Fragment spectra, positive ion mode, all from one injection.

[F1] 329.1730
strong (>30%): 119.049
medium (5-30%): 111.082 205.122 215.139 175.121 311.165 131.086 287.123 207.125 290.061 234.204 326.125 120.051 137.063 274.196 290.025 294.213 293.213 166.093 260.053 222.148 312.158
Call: Best ion formula, uncertain: C20H25O4+. It comes off at 4.9 min.

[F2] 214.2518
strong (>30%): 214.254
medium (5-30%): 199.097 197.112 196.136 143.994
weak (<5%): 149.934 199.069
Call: Best ion formula, uncertain: C14H32N+. It comes off at 4.9 min.

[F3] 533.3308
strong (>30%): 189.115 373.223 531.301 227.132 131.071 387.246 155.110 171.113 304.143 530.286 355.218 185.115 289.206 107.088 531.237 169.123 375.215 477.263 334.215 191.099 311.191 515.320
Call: Mass differences fit H2O to 515.320. Best ion formula, uncertain: C27H49O10+. This scan alone may not settle the call. Some main peaks are unassigned, so the spectrum may be mixed. It comes off at 5.0 min.

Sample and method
Species: Homo sapiens
Acquired on: maXis
Preparation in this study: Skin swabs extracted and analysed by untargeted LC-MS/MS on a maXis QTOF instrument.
Clinical group: healthy
Material: skin swab
Title: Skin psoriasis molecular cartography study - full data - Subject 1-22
